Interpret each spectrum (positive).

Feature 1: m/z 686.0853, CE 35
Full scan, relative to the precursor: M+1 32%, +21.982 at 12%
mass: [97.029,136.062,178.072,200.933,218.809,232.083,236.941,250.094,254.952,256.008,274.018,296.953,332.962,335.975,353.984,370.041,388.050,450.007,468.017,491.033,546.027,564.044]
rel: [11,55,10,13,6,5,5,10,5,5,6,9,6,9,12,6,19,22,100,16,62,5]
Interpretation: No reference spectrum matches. Formula: undetermined. By mass alone: 136.062 C5H6N5+, 97.029 C5H5O2+. Commonly read as 136.062 (protonated adenine), though other structures fit. Retention 690 s.

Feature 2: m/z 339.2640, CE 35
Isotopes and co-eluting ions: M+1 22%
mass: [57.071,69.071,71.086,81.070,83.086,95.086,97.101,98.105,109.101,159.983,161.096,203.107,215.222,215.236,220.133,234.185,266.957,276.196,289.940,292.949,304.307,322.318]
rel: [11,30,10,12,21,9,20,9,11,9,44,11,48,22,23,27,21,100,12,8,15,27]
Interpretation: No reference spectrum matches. Formula: undetermined. By mass alone: 97.101 C7H13+, 83.086 C6H11+, 81.070 C6H9+. Retention 665 s.

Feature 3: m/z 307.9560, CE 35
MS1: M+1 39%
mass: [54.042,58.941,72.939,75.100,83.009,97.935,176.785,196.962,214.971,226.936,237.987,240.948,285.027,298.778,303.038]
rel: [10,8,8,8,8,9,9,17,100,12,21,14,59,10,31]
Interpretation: Likely inorganic or metal-containing ion. Retention 648 s.

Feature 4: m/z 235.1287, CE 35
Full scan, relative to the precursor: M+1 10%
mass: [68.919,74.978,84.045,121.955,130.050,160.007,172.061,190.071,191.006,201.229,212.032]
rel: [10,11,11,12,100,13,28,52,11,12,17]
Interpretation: Fragments: 190.071 C7H12NO5+, 172.061 C7H10NO4+, 130.050 C5H8NO3+, 84.045 C4H6NO+. Tentative composition C9H19N2O5+. Likely class: Carboxylic acids and derivatives. Retention 699 s.
Structure candidates for C9H15NO5 [M+NH4]+, most likely first: 2-(butanoylamino)pentanedioic acid, CCCC(=O)NC(CCC(=O)O)C(=O)O, p=0.30 | something else, p=0.70

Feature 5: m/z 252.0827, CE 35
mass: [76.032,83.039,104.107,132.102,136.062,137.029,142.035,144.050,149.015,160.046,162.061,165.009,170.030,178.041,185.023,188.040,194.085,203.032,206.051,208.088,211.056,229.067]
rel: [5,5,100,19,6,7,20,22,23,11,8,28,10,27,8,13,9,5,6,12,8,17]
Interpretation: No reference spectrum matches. Formula: undetermined. By mass alone: 136.062 C5H6N5+, 132.102 C6H14NO2+. The spectrum may be mixed. Retention 680 s.

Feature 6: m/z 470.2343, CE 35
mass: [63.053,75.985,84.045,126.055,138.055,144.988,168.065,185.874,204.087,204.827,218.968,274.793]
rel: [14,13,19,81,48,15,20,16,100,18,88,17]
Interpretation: Peaks explained: 204.087 C8H14NO5+, 126.055 C6H8NO2+. C18H36N3O11+; most likely C18H32N2O11 as [M+NH4]+. No structure assigned. Likely class: Organooxygen compounds. Retention 637 s.

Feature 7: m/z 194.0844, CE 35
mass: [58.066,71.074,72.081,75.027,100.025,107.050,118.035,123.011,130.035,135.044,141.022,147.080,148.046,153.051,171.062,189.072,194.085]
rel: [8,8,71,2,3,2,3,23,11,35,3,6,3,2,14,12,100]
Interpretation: C7H16NO3S+; most likely C7H17NO4S as [M+H-H2O]+. No structure assigned. This scan alone may not settle the call. The spectrum may be mixed. Retention 639 s.
Structure candidates for C7H17NO4S [M+H-H2O]+, most likely first: 3-[2-hydroxypropyl(methyl)amino]propane-1-sulfonic acid, CC(O)CN(C)CCCS(=O)(=O)O, p=0.32 | something else, p=0.68

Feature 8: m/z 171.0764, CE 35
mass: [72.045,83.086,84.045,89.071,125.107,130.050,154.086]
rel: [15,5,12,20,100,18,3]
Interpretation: Peaks explained: 130.050 C5H8NO3+, 89.071 C3H9N2O+, 84.045 C4H6NO+, 72.045 C3H6NO+. Tentative composition C7H11N2O3+. The spectrum may be mixed. Retention 696 s.

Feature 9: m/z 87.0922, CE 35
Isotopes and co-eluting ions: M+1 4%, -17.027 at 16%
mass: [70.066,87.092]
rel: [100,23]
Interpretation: C4H11N2+; most likely C4H10N2 as [M+H]+. No structure assigned. Retention 643 s.
Structure candidates for C4H10N2 [M+H]+, most likely first: 2-methylprop-1-ene-1,1-diamine, CC(C)=C(N)N, p=0.11 | 1-imino-2-methylpropan-2-amine, CC(C)(N)C=N, p=0.04 | but-3-ene-1,1-diamine, C=CCC(N)N, p=0.04 | 2-(methylideneamino)propan-2-amine, C=NC(C)(C)N, p=0.04 | pyrrolidin-3-amine, NC1CCNC1, p=0.03 | something else, p=0.74

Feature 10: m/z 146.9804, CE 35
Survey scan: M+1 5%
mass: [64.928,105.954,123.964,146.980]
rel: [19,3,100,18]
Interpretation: Likely magnesium adduct ion: MgC2H4N2O2Cl+. Retention 668 s.

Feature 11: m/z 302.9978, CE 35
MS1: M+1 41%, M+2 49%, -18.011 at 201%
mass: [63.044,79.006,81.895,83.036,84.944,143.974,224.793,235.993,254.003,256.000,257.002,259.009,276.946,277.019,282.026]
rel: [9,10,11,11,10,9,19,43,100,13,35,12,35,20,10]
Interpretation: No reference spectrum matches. Formula: undetermined. Mass differences fit CO2 to 259.009. By mass alone: 63.044 C2H7O2+. Retention 662 s.

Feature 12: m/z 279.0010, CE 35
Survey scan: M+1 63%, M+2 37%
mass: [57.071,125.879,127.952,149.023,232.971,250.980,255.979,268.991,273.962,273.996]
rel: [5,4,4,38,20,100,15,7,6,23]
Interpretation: Likely inorganic or metal-containing ion. Retention 663 s.

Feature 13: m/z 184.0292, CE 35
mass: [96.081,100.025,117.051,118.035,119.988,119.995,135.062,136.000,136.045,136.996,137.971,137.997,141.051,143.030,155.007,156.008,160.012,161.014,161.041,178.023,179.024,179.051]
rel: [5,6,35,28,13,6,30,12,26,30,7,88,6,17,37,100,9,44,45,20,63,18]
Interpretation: Likely iron adduct ion: FeC6H12N2O+. The spectrum may be mixed. Retention 635 s.

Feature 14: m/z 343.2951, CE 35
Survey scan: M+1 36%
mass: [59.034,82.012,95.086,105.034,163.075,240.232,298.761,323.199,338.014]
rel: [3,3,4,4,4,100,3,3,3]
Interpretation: Fragment formulas: 240.232 C15H30NO+, 163.075 C10H11O2+, 95.086 C7H11+. Tentative composition C19H39N2O3+. Likely class: Carboxylic acids and derivatives. Retention 635 s.

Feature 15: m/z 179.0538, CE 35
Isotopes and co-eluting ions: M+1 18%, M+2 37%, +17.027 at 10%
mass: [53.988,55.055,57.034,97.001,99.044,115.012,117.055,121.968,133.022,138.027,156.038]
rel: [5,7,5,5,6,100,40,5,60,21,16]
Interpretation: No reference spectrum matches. Formula: undetermined. By mass alone: 117.055 C5H9O3+, 99.044 C5H7O2+. Retention 688 s.

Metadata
Instrument: Q Exactive
Run details: run type: standard; material: standard mix of compounds in water; method: HILIC positive mode DDA; chromatography: HILIC; SeQuant ZIC- pHILIC (150 x 2.1mm,5um); sample source: Standards
Project: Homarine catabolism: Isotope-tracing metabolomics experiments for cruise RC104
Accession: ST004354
